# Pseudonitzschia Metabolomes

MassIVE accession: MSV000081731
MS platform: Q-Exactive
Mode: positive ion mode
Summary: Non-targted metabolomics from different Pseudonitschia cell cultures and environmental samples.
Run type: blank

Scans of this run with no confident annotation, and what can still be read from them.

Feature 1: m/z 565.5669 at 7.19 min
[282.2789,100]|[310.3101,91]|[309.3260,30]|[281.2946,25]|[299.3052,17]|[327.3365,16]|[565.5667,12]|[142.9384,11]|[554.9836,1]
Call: [M+H]+ of C36H72N2O2; probably N-[2-(hexadecanoylamino)ethyl]octadecanamide, CCCCCCCCCCCCCCCCCC(=O)NCCNC(=O)CCCCCCCCCCCCCCC or a near isomer.
Fragment ions: m/z 281.2946 C18H37N2+ | m/z 282.2789 C18H36NO+ | m/z 299.3052 C18H39N2O+ | m/z 309.3260 C20H41N2+ | m/z 310.3101 C20H40NO+ | m/z 327.3365 C20H43N2O+ | m/z 565.5667 C36H73N2O2+ (precursor)
Chance of each structure for C36H72N2O2 [M+H]+: N-[2-(hexadecanoylamino)ethyl]octadecanamide, CCCCCCCCCCCCCCCCCC(=O)NCCNC(=O)CCCCCCCCCCCCCCC 0.73 | not listed 0.27

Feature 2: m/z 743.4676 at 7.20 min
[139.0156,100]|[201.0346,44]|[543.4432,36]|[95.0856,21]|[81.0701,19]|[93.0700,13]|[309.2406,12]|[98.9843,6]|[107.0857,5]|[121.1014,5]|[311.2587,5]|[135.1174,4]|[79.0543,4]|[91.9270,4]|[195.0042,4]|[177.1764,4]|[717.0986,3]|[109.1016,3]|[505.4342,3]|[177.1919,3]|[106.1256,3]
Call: By mass alone: 121.1014 C9H13+, 107.0857 C8H11+, 95.0856 C7H11+, 93.0700 C7H9+, 81.0701 C6H9+. No confident formula. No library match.

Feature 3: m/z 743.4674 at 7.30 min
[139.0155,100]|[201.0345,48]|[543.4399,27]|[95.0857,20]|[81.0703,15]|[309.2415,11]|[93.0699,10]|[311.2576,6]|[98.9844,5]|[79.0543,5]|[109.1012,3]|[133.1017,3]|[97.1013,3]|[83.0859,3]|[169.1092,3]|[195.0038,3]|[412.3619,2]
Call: By mass alone: 95.0857 C7H11+, 93.0699 C7H9+, 81.0703 C6H9+. No confident formula. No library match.

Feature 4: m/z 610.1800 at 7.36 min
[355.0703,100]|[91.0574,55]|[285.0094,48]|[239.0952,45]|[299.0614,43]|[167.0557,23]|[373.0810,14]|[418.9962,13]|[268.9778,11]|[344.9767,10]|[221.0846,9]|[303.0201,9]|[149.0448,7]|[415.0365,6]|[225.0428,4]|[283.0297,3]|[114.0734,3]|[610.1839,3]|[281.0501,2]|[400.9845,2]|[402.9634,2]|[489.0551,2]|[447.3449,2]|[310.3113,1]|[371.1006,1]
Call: Reads as siloxane background ion.

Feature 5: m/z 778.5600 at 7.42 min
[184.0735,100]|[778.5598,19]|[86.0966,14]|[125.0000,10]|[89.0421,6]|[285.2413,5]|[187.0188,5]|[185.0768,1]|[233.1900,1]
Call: Tentatively the lipid PC 33:1;O2 (C41H80NO10P, [M+H]+).
Fragment ions: m/z 86.0966 C5H12N+ | m/z 125.0000 C2H6O4P+ | m/z 184.0735 C5H15NO4P+ | m/z 778.5598 C41H81NO10P+ (precursor)

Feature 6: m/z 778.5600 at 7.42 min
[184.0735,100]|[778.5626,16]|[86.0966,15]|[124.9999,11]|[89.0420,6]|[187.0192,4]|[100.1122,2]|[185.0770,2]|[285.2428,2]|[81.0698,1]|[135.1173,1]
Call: Tentatively the lipid PC 33:1;O2 (C41H80NO10P, [M+H]+).
Fragment ions: m/z 86.0966 C5H12N+ | m/z 124.9999 C2H6O4P+ | m/z 184.0735 C5H15NO4P+ | m/z 778.5626 C41H81NO10P+ (precursor)

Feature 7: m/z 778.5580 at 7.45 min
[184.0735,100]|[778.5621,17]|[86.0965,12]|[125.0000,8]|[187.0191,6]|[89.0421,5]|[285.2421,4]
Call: Tentatively the lipid PC 33:1;O2 (C41H80NO10P, [M+H]+).
Fragment ions: m/z 86.0965 C5H12N+ | m/z 125.0000 C2H6O4P+ | m/z 184.0735 C5H15NO4P+ | m/z 285.2421 C17H33O3+ | m/z 778.5621 C41H81NO10P+ (precursor)

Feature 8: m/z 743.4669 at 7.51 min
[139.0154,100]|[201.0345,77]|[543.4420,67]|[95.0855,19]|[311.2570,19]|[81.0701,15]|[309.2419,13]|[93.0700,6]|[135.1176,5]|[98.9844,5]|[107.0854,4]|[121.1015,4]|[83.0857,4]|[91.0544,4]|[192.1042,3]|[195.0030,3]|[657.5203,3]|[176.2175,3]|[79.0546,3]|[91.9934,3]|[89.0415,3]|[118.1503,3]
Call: By mass alone: 95.0855 C7H11+, 93.0700 C7H9+, 81.0701 C6H9+. No confident formula. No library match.

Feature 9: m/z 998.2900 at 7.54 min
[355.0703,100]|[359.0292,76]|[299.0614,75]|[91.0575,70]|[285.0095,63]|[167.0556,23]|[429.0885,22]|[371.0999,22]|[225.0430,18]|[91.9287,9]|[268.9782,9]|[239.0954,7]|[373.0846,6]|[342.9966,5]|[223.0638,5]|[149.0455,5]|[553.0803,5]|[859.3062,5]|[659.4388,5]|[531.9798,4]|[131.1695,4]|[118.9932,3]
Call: Reads as siloxane background ion.

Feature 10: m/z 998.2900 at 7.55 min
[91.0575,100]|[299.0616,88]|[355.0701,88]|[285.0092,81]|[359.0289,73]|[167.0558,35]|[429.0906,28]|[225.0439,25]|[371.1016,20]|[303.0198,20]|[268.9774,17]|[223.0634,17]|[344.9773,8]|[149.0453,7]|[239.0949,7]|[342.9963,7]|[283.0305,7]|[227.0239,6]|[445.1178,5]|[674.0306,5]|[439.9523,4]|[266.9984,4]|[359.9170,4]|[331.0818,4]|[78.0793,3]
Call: Reads as siloxane background ion.

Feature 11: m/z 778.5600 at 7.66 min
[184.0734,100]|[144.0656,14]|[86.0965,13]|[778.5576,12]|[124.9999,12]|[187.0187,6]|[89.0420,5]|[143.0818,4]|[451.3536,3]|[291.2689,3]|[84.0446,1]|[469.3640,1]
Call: Tentatively the lipid PC 33:1;O2 (C41H80NO10P, [M+H]+).
Fragment ions: m/z 86.0965 C5H12N+ | m/z 124.9999 C2H6O4P+ | m/z 144.0656 C6H10NO3+ | m/z 184.0734 C5H15NO4P+ | m/z 778.5576 C41H81NO10P+ (precursor)

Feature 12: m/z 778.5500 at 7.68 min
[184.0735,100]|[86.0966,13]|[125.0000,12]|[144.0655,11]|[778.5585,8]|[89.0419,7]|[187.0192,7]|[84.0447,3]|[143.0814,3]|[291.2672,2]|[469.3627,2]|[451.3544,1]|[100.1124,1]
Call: By mass alone: 144.0655 C6H10NO3+, 86.0966 C5H12N+. No confident formula. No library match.

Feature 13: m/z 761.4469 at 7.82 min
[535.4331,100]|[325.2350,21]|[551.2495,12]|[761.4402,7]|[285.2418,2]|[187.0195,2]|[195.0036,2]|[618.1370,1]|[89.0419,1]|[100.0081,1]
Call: Tentatively the lipid SQDG 28:0 (C37H70O12S, [M+Na]+).
Fragment ions: m/z 325.2350 C17H34NaO4+ | m/z 551.2495 C23H44NaO11S+ | m/z 761.4402 C37H70NaO12S+ (precursor)

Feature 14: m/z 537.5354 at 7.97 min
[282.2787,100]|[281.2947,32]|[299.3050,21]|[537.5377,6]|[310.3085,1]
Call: [M+H]+ of C34H68N2O2; a weak lead is N-[2-(hexadecanoylamino)ethyl]hexadecanamide, CCCCCCCCCCCCCCCC(=O)NCCNC(=O)CCCCCCCCCCCCCCC or something close to it.
Fragment ions: m/z 281.2947 C18H37N2+ | m/z 282.2787 C18H36NO+ | m/z 299.3050 C18H39N2O+ | m/z 537.5377 C34H69N2O2+ (precursor)
Chance of each structure for C34H68N2O2 [M+H]+: N-[2-(hexadecanoylamino)ethyl]hexadecanamide, CCCCCCCCCCCCCCCC(=O)NCCNC(=O)CCCCCCCCCCCCCCC 0.42 | 2-hexyl-N-[2-(2-hexyldecanoylamino)ethyl]decanamide, CCCCCCCCC(CCCCCC)C(=O)NCCNC(=O)C(CCCCCC)CCCCCCCC 0.04 | not listed 0.54

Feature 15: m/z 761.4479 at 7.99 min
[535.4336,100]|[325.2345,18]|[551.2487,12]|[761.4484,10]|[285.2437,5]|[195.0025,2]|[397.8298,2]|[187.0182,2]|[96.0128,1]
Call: Tentatively the lipid SQDG 28:0 (C37H70O12S, [M+Na]+).
Fragment ions: m/z 285.2437 C17H33O3+ | m/z 325.2345 C17H34NaO4+ | m/z 535.4336 C31H60NaO5+ | m/z 551.2487 C23H44NaO11S+ | m/z 761.4484 C37H70NaO12S+ (precursor)

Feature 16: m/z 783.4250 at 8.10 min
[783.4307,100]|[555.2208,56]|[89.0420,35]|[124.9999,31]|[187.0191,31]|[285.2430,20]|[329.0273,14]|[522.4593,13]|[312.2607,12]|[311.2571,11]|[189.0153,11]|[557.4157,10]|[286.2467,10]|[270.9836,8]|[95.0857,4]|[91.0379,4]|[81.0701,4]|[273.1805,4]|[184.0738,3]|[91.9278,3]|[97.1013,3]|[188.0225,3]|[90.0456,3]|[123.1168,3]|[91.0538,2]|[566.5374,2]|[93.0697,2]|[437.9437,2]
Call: By mass alone: 97.1013 C7H13+, 95.0857 C7H11+, 81.0701 C6H9+. No confident formula. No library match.

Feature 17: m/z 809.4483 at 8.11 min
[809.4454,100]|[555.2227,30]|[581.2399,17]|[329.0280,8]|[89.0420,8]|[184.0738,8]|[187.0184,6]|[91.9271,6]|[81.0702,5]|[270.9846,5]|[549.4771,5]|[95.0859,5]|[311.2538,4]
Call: By mass alone: 95.0859 C7H11+, 81.0702 C6H9+. No confident formula. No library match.

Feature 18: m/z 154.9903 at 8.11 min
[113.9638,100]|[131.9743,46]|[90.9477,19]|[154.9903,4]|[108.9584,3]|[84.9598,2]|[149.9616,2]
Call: Reads as inorganic or metal-containing ion.

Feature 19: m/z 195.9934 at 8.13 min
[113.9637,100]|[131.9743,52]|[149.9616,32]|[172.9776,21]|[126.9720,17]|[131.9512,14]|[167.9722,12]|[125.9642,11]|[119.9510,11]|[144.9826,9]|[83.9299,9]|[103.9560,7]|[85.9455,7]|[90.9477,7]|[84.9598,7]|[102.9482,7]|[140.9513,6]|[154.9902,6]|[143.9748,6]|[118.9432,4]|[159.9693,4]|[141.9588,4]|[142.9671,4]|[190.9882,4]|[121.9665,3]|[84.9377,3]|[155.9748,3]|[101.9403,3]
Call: Reads as inorganic or metal-containing ion.
